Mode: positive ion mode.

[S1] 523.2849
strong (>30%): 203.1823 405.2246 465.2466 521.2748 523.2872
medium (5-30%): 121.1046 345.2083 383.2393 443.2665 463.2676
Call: Likely formula C26H44O9 ([M+Na]+, ion C26H44NaO9+). It comes off at 5.8 min.

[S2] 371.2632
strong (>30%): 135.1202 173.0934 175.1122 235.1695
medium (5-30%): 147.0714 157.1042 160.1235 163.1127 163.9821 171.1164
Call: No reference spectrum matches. No formula scored well. Small ions: 171.1164 C13H15+. It comes off at 5.8 min.

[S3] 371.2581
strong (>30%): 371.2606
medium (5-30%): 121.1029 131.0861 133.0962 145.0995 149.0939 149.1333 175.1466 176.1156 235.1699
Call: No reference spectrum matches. No formula scored well. Small ions: 131.0861 C10H11+. It comes off at 5.8 min.

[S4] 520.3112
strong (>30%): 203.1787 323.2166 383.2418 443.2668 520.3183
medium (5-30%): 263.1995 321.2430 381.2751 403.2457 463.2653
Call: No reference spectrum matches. No formula scored well. It comes off at 5.8 min.

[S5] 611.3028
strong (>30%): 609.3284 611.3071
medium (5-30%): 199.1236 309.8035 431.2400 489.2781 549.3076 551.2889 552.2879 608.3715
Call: Best ion formula, uncertain: C29H48NaO12+. A better scan would help confirm this. It comes off at 5.8 min.

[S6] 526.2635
strong (>30%): 345.2067 [C21H29O4+] 405.2274 [C23H33O6+] 465.2475 [C25H37O8+ loss of CH3NO2] 523.2869 524.2912
medium (5-30%): 133.1004 147.1150 203.1775 463.2687 490.3154
Call: Best ion formula, uncertain: C26H40NO10+. The call may need more than this one scan. It comes off at 5.8 min.

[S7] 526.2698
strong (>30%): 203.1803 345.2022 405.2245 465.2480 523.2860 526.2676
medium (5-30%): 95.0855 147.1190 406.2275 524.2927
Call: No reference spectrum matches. No formula scored well. Small ions: 95.0855 C7H11+. It comes off at 5.9 min.

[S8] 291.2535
strong (>30%): 89.0596 151.0972 [C6H15O4+]
medium (5-30%): 84.0770 85.1006 [C6H13+] 90.0632 107.0714 120.0907 133.0847 174.9860 222.0814
Call: Likely formula C16H34O4 ([M+H]+, ion C16H35O4+). A better scan would help confirm this. It comes off at 5.9 min.
Ranked candidates for C16H34O4 [M+H]+: 2-[2-(2-decoxyethoxy)ethoxy]ethanol, CCCCCCCCCCOCCOCCOCCO 0.24; none of these 0.76

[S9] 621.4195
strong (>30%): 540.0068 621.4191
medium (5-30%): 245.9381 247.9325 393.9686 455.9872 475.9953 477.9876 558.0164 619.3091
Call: Best ion formula, uncertain: C30H62NaO11+. Another ion of the same compound would help confirm this. Some main peaks are unassigned, so the spectrum may be mixed. It comes off at 5.9 min.

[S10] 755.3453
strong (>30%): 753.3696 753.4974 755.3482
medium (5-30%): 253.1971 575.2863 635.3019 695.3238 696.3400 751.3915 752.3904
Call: Best ion formula, uncertain: C35H56NaO16+. Another ion of the same compound would help confirm this. It comes off at 5.9 min.

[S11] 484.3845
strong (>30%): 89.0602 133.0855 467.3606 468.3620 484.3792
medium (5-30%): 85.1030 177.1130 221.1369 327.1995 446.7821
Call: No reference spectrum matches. No formula scored well. Small ions: 89.0602 C4H9O2+. Commonly read as 89.0602 (polyethylene glycol unit), though other structures fit. It comes off at 5.9 min.

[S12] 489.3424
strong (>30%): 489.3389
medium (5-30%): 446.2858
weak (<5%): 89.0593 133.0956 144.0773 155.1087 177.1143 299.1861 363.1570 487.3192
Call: Best ion formula, uncertain: C24H50NaO8+. Another ion of the same compound would help confirm this. It comes off at 5.9 min.

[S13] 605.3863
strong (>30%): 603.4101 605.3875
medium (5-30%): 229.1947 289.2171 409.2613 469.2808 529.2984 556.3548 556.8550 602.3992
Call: Composition C29H58NaO11+; not identified further. Another ion of the same compound would help confirm this. It comes off at 5.9 min.

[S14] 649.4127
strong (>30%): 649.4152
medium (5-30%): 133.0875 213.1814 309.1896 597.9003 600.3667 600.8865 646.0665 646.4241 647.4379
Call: Composition C31H62NaO12+; not identified further. Another ion of the same compound would help confirm this. It comes off at 5.9 min.

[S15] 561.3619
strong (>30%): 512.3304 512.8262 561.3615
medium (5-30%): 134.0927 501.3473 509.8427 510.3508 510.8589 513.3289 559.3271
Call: Composition C27H54NaO10+; not identified further. Another ion of the same compound would help confirm this. It comes off at 6.0 min.

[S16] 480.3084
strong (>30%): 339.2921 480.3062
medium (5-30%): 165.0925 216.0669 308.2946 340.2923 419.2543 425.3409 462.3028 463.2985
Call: Composition C23H47NO7P+; not identified further. A better scan would help confirm this. It comes off at 6.0 min.

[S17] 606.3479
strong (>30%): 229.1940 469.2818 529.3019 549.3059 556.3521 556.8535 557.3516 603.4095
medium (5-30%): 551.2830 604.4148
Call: Best ion formula, uncertain: C29H52NO12+. A better scan would help confirm this. It comes off at 6.0 min.

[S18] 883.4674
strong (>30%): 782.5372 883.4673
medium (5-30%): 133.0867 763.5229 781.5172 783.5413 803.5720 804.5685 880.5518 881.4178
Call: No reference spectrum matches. No formula scored well. It comes off at 6.0 min.

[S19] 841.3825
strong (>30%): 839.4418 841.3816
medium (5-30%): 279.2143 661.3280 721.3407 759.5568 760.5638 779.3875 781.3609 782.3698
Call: Best ion formula, uncertain: C41H54N8NaO10+. A better scan would help confirm this. It comes off at 6.0 min.

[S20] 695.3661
strong (>30%): 695.3588 [precursor]
medium (5-30%): 133.0851 385.1854 [C19H29O8+] 515.2983 [C30H43O7+] 575.3218 [C32H47O9+] 635.3436 [C34H51O11+ loss of C2H4O2] 637.3187 [C33H49O12+ loss of C3H6O] 644.9064 693.3372 693.4452
Call: Best ion formula, uncertain: C36H55O13+. A better scan would help confirm this. It comes off at 6.0 min.

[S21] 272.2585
strong (>30%): 230.2484 [C14H32NO+ loss of C2H2O] 272.2590 [precursor]
medium (5-30%): 147.0454 157.9982 212.2354 [C14H30N+ loss of C2H4O2] 231.2562 254.2435 255.2549 270.3140
weak (<5%): 211.1971
Call: Composition C16H34NO2+; not identified further. A better scan would help confirm this. It comes off at 6.0 min.

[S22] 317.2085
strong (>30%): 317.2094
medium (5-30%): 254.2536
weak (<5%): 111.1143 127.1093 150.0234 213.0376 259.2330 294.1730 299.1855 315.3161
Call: Composition C18H30NaO3+; not identified further. Another ion of the same compound would help confirm this. It comes off at 6.0 min.

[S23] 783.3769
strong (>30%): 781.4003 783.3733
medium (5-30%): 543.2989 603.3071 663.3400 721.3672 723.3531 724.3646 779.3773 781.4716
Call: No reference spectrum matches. No formula scored well. Mass differences fit C2H4O2 to 723.3531. It comes off at 6.0 min.

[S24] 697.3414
strong (>30%): 697.3409 [precursor]
medium (5-30%): 577.2982 637.3185 [C31H50NaO12+ loss of C2H4O2] 638.3224 695.3611
weak (<5%): 255.2104 [C19H27+] 457.2583 517.2772 [C27H42NaO8+] 578.3023 635.3428 [C32H52NaO11+ loss of CH2O3]
Call: Best ion formula, uncertain: C33H54NaO14+. A better scan would help confirm this. It comes off at 6.1 min.

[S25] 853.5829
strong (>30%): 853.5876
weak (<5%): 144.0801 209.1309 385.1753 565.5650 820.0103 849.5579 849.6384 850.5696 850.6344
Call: Best ion formula, uncertain: C42H86NaO15+. Another ion of the same compound would help confirm this. It comes off at 6.1 min.

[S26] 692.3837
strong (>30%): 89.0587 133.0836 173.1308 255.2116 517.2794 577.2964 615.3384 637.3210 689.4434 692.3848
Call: Best ion formula, uncertain: C33H58NO14+. A better scan would help confirm this. It comes off at 6.1 min.

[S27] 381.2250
strong (>30%): 381.2248 [precursor]
medium (5-30%): 321.2055 [C19H29O4+ loss of H5NaO2] 322.2088
weak (<5%): 121.1006 [C9H13+] 145.1030 177.1609 179.1537 184.1392 261.1812 [C15H26NaO2+] 378.9092
Call: Best ion formula, uncertain: C19H34NaO6+. It comes off at 6.1 min.

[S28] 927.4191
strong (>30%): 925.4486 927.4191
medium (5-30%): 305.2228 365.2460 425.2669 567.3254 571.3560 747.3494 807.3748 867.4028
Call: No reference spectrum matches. No formula scored well. It comes off at 6.1 min.

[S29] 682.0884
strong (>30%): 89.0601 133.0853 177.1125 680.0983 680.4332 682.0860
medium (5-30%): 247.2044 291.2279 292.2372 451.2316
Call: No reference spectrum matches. No formula scored well. Small ions: 89.0601 C4H9O2+. Commonly read as 89.0601 (polyethylene glycol unit), though other structures fit. It comes off at 6.1 min.

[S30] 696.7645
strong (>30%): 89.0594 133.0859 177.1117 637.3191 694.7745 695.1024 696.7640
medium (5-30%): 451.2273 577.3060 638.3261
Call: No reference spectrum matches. No formula scored well. Small ions: 89.0594 C4H9O2+. Commonly read as 89.0594 (polyethylene glycol unit), though other structures fit. It comes off at 6.1 min.

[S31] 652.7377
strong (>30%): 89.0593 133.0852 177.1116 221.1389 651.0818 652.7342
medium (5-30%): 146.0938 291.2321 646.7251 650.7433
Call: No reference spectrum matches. No formula scored well. Small ions: 89.0593 C4H9O2+. Commonly read as 89.0593 (polyethylene glycol unit), though other structures fit. It comes off at 6.1 min.

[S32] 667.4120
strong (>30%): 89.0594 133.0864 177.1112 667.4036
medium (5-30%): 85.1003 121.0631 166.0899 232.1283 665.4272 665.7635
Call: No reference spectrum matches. No formula scored well. Small ions: 89.0594 C4H9O2+, 85.1003 C6H13+. Commonly read as 89.0594 (polyethylene glycol unit), though other structures fit. It comes off at 6.1 min.

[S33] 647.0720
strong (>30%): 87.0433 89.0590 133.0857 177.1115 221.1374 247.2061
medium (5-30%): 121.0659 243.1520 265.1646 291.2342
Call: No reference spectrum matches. No formula scored well. Small ions: 89.0590 C4H9O2+, 87.0433 C4H7O2+. Commonly read as 89.0590 (polyethylene glycol unit), though other structures fit. It comes off at 6.1 min.

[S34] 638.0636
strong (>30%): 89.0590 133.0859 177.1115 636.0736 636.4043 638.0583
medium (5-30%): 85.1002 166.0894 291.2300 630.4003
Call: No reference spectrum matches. No formula scored well. Small ions: 89.0590 C4H9O2+, 85.1002 C6H13+. Commonly read as 89.0590 (polyethylene glycol unit), though other structures fit. It comes off at 6.1 min.

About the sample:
Source: Homo sapiens
Mass spectrometer: maXis
Study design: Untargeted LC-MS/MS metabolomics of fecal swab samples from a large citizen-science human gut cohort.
Clinical group: healthy
Extract: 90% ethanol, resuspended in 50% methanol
Material: feces
Dataset: AmericanGut3K dataset
Tags: Fecal
